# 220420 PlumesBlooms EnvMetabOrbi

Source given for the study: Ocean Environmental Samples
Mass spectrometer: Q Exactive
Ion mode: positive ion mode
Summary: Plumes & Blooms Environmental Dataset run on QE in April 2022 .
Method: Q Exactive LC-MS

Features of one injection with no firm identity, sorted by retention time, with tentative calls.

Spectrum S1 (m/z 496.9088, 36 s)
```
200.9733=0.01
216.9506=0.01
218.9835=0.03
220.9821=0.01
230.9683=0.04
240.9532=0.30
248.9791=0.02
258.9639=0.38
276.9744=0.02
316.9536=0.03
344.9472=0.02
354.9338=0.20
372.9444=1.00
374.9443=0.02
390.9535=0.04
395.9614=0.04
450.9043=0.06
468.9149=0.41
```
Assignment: Likely inorganic or metal-containing ion.

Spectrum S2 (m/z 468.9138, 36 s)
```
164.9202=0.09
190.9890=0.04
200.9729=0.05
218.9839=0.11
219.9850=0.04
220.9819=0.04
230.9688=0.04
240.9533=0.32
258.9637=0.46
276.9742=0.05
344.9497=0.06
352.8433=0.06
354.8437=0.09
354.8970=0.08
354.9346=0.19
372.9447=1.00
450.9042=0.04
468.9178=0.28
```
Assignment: Likely inorganic or metal-containing ion.

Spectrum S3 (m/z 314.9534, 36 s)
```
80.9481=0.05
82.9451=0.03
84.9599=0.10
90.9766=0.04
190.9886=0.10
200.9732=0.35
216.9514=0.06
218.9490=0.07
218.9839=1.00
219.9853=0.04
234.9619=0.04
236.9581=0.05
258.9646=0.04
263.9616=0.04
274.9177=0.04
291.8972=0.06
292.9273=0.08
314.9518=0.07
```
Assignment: Likely inorganic or metal-containing ion.

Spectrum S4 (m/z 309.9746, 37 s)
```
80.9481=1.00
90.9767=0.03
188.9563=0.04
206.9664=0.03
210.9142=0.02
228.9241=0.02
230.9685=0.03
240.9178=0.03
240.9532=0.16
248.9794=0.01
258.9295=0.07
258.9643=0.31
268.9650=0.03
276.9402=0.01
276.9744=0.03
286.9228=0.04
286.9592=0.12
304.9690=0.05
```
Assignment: Likely inorganic or metal-containing ion.

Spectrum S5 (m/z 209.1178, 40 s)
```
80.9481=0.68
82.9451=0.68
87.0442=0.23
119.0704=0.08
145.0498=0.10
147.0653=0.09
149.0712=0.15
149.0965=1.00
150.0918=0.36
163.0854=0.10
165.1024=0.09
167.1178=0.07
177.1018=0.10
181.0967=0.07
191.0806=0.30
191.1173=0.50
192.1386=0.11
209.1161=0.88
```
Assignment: Neutral losses: C2H4O2 to 149.0965. Small ions: 167.1178 C9H15N2O+, 165.1024 C9H13N2O+, 150.0918 C9H12NO+, 149.0965 C10H13O+, 87.0442 C4H7O2+.

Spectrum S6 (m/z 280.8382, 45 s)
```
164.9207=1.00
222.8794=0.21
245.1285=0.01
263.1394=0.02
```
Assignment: Likely inorganic or metal-containing ion.

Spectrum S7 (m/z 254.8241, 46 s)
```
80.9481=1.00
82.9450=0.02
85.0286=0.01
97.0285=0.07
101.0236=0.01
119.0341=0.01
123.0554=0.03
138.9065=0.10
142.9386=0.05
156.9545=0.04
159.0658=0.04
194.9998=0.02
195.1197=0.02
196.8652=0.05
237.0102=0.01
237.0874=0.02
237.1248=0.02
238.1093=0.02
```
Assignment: Likely inorganic or metal-containing ion.

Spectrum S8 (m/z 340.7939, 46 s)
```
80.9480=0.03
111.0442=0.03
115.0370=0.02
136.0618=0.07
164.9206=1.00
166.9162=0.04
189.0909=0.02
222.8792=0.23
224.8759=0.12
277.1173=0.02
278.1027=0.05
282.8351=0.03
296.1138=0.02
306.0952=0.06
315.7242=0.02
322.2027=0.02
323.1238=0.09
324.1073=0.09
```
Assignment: Likely inorganic or metal-containing ion.

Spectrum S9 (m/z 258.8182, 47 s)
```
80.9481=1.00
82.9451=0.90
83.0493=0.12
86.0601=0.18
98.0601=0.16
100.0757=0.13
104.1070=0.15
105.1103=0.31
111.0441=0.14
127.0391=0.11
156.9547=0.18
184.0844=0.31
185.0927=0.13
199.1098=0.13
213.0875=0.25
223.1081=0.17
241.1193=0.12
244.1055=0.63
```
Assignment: Likely inorganic or metal-containing ion. This scan alone may not settle the call.

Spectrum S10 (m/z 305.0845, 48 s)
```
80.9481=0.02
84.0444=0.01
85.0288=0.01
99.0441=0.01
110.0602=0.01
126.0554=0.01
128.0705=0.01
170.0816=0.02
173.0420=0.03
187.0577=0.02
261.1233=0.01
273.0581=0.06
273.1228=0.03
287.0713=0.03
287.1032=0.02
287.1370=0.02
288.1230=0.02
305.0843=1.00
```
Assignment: Best ion formula, uncertain: C10H18NaO9+.

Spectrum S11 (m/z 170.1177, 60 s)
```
82.0653=0.04 (C5H8N+)
83.0493=0.05 (C5H7O+)
84.0445=0.05 (C4H6NO+)
86.0600=0.02
96.0809=0.06 (C6H10N+)
110.0602=0.11 (C6H8NO+)
110.0965=0.07 (C7H12N+)
111.0442=0.11 (C6H7O2+)
124.0759=0.06 (C7H10NO+)
124.1122=0.08 (C8H14N+)
125.0599=0.02
128.0706=0.16 (C6H10NO2+)
138.0555=0.03
138.0914=0.43 (C8H12NO+)
152.0709=0.17
152.1071=0.56 (C9H14NO+)
153.0547=0.03
170.1176=1.00 (C9H16NO2+ (precursor))
```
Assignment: C9H16NO2+; most likely C9H15NO2 as [M+H]+. No structure assigned.

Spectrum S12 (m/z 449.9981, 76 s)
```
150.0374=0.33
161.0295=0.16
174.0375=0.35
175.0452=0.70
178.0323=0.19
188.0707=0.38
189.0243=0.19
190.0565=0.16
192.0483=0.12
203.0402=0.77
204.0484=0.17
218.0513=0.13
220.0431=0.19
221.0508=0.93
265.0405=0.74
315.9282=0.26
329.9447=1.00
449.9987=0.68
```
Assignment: Tentative formulas, best first: C18H13ClN3O5S2+, score 0.17.

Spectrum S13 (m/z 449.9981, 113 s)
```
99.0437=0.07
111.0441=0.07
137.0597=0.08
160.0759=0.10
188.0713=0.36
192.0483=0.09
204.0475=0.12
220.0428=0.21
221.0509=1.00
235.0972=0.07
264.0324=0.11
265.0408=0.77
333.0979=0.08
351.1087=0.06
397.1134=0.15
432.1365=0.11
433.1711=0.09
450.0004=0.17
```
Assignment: Small ions: 111.0441 C6H7O2+, 99.0437 C5H7O2+.

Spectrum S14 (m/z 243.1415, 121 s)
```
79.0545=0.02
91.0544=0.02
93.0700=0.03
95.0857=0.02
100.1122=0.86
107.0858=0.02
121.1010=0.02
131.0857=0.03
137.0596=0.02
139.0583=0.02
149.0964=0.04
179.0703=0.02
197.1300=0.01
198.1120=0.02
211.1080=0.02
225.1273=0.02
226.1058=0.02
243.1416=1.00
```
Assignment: No annotation.

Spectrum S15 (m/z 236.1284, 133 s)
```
121.0760=0.02
141.0548=0.02 (C7H9O3+)
155.0704=0.02 (C8H11O3+)
162.0910=0.02 (C10H12NO+)
172.1120=0.07 (C12H14N+)
174.1282=0.04 (C12H16N+)
176.0700=0.02 (C10H10NO2+)
176.1067=0.04 (C11H14NO+)
190.0860=0.03 (C11H12NO2+)
190.1224=0.05 (C12H16NO+)
192.1015=0.03 (C11H14NO2+)
200.1071=0.20 (C13H14NO+)
208.0245=0.02
208.0958=0.02
218.0829=0.07
218.1179=0.28 (C13H16NO2+)
218.1539=0.03
236.1285=1.00 (C13H18NO3+ (precursor))
```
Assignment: C13H18NO3+; most likely C13H17NO3 as [M+H]+. No structure assigned.
Candidates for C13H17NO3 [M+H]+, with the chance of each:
  Virosine B, O=C1C=C2CC3C(O)CC2(O1)C1CCCCN31, p=0.08
  O=C1C=C2CC(O)C3CC2(O1)C1CCCCN31, p=0.04
  none of these, p=0.88
